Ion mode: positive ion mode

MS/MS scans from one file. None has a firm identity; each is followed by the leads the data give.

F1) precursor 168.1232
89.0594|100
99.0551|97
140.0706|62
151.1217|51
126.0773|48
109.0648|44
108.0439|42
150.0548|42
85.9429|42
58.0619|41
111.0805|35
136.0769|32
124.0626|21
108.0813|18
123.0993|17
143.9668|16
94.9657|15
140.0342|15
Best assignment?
Ion formula probably C6H18NO4+. This spectrum alone may not be enough to confirm it.

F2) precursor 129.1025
129.1020|100 C6H13N2O+ precursor
86.0962|21 C5H12N+ loss of HNCO
59.0601|21 C2H7N2+ loss of C4H6O
69.0698|15 C5H9+ loss of CH4N2O
72.0444|11 C3H6NO+ loss of C3H7N
80.0373|10
112.0755|9 C6H10NO+ loss of NH3
112.0953|9
111.0441|9
83.0856|7
57.0336|7 C3H5O+ loss of C3H8N2
96.0566|7
55.0176|7 C3H3O+ loss of C3H10N2
94.0564|7
56.0493|7 C3H6N+ loss of C3H7NO
71.0940|6
100.0471|4
81.0698|3
81.0443|2 C4H5N2+ loss of C2H8O
111.0555|2
87.0189|2
What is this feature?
Ion C6H13N2O+, likely [M+H]+ of C6H12N2O; structure open.
Ranked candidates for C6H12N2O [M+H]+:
  piperidine-1-carboxamide, NC(=O)N1CCCCC1: 0.16
  pent-1-enylurea, CCCC=CNC(N)=O: 0.06
  not listed: 0.78

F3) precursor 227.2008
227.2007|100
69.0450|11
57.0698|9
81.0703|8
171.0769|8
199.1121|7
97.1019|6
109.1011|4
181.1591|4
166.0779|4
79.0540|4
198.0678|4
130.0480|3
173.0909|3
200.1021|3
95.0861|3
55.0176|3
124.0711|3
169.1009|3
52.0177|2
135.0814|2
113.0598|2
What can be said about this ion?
Ion formula probably C14H27O2+.

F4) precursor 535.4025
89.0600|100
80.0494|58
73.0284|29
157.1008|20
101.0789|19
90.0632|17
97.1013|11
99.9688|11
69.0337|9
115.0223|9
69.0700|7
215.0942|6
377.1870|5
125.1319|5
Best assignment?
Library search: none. Ranked ion formulas (unconfirmed): C31H56N2O3P+ 0.08. Small ions: 157.1008 C12H13+, 97.1013 C7H13+, 89.0600 C4H9O2+, 80.0494 C5H6N+, 73.0284 C3H5O2+, 69.0700 C5H9+, 69.0337 C4H5O+.

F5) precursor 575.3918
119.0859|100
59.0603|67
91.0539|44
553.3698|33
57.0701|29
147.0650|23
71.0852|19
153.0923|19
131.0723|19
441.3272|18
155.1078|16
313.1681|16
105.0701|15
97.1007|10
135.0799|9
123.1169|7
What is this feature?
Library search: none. No formula scored well. Small ions: 123.1169 C9H15+, 119.0859 C9H11+, 105.0701 C8H9+, 97.1007 C7H13+, 91.0539 C7H7+, 71.0852 C5H11+, 59.0603 C2H7N2+, 57.0701 C4H9+.

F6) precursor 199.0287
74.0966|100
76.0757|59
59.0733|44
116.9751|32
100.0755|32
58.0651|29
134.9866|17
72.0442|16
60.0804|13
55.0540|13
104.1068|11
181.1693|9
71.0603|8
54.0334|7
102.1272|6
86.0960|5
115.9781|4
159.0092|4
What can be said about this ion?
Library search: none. No formula scored well. Small ions: 72.0442 C3H6NO+, 55.0540 C4H7+, 54.0334 C3H4N+.

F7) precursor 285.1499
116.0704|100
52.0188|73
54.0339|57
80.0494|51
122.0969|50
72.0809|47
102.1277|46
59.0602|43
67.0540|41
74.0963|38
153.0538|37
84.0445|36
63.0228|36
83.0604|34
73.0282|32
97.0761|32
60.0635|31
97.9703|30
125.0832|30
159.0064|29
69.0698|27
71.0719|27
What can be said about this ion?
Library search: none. No formula scored well. Small ions: 122.0969 C8H12N+, 84.0445 C4H6NO+, 83.0604 C4H7N2+, 80.0494 C5H6N+, 74.0963 C4H12N+, 73.0282 C3H5O2+, 72.0809 C4H10N+, 69.0698 C5H9+, 67.0540 C5H7+, 63.0228 C5H3+, 59.0602 C2H7N2+, 54.0339 C3H4N+, 52.0188 C3H2N+.

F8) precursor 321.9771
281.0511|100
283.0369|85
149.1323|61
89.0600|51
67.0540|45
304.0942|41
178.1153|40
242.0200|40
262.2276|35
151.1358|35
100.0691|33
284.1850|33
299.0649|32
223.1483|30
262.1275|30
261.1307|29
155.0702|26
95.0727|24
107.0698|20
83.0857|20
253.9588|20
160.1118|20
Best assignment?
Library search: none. No formula scored well. Neutral losses: SO3 to 242.0200. Small ions: 107.0698 C4H11O3+, 89.0600 C4H9O2+, 83.0857 C6H11+, 67.0540 C5H7+.

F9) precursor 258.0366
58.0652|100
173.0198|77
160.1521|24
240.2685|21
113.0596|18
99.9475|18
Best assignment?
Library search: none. Ranked ion formulas (unconfirmed): C9H12N3O2S2+ 0.64. Assuming C9H12N3O2S2+: assigned ions: 173.0198 C6H9N2S2+, 113.0596 C6H9O2+, 58.0652 C3H8N+.

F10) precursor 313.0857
208.0429|100 C10H10NO2S+ loss of C3H7NO3
182.0264|23 C8H8NO2S+ loss of C5H9NO3
140.0162|10 C6H6NOS+ loss of C7H11NO4
295.1442|9
194.0269|9 C9H8NO2S+ loss of C4H9NO3
186.9949|8
130.0490|8 C5H8NO3+ loss of C8H9NO2S
96.9220|7
173.0298|7
133.9296|6
267.9816|6
190.0320|5 C10H8NOS+ loss of C3H9NO4
93.0701|4 C7H9+
162.0220|4
84.9608|3
What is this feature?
Ion formula probably C13H17N2O5S+.
Ranked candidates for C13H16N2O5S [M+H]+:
  Acetaminophen mercapturate, CC(=O)Nc1ccc(O)c(SCC(NC(C)=O)C(=O)O)c1: 0.34
  not listed: 0.66

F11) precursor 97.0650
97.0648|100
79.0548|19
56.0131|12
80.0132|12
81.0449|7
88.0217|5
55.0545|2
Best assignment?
Ion C6H9O+, likely [M+H]+ of C6H8O; structure open.

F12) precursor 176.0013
96.0443|100 C5H6NO+ loss of SO3
160.0982|13
159.0912|10
171.1011|8
158.0971|8
73.0886|6
107.0495|5
176.0012|5 C5H6NO4S+ precursor
135.0555|4
Best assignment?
Ion C5H6NO4S+, likely [M+H]+ of C5H5NO4S; structure open.

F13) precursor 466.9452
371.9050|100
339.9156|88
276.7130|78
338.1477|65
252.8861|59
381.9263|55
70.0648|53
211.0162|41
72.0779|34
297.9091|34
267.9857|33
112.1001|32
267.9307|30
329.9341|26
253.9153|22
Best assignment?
Reads as inorganic or metal-containing ion.

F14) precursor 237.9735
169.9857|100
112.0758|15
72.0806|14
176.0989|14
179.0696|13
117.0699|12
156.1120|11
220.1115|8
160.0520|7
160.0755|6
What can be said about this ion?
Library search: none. No formula scored well.

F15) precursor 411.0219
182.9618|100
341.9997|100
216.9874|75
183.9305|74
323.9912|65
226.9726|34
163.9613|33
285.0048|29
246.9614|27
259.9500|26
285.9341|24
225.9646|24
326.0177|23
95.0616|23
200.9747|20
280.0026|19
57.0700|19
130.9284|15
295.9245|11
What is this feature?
Reads as inorganic or metal-containing ion.

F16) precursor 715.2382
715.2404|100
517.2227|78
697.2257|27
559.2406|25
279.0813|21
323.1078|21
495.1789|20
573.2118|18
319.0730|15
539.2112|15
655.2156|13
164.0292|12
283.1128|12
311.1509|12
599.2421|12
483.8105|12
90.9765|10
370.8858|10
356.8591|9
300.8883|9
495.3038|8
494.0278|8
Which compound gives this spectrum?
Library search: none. Ranked ion formulas (unconfirmed): C27H49NaO16PS+ 0.09. Neutral losses: H2O to 697.2257, C2H4O2 to 655.2156.

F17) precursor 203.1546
55.0543|100 C4H7+ loss of C9H12N2
119.0862|65 C9H11+ loss of C4H8N2
121.1012|40 C9H13+ loss of C4H6N2
159.1167|38 C12H15+ loss of CH4N2
Annotation?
Ion C13H19N2+, likely [M+H]+ of C13H18N2; structure open.

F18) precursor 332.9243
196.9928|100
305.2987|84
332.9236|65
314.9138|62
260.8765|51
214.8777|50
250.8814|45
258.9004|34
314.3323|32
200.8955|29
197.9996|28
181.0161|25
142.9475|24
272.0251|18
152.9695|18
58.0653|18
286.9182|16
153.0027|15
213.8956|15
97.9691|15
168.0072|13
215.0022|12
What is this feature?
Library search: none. No formula scored well. Neutral losses: H2O to 314.9138, CH2O2 to 286.9182. Small ions: 58.0653 C3H8N+.

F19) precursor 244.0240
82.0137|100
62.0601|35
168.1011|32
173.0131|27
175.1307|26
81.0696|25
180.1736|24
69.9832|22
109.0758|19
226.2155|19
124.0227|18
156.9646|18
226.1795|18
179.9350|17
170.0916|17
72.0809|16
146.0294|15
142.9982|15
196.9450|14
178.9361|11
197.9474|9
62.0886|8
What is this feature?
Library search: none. No formula scored well. Small ions: 62.0601 C2H8NO+.

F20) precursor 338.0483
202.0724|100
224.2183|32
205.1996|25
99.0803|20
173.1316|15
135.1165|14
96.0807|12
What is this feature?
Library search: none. No formula scored well. Small ions: 135.1165 C10H15+, 99.0803 C6H11O+, 96.0807 C6H10N+.

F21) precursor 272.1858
85.0283|100 C4H5O2+ loss of C10H21NO2
213.1116|29 C11H17O4+ loss of C3H9N
230.9504|26
201.9942|14
185.0926|13
111.0802|13 C7H11O+ loss of C7H15NO3
262.9545|11
123.1166|10 C9H15+ loss of C5H11NO4
212.9880|9
84.0636|8
58.0653|8 C3H8N+
99.9694|8
215.1068|8
122.1065|8
83.0851|5 C6H11+ loss of C8H15NO4
214.1586|5
222.9854|4
104.0705|4
Annotation?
Ion formula probably C14H26NO4+.

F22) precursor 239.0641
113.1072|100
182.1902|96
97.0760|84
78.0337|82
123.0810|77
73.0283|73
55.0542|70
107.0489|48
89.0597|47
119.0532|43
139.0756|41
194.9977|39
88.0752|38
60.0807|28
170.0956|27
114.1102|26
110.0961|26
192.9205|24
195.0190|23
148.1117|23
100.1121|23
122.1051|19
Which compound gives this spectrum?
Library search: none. No formula scored well. Small ions: 97.0760 C5H9N2+, 89.0597 C4H9O2+, 88.0752 C4H10NO+, 78.0337 C5H4N+, 73.0283 C3H5O2+, 60.0807 C3H10N+, 55.0542 C4H7+.
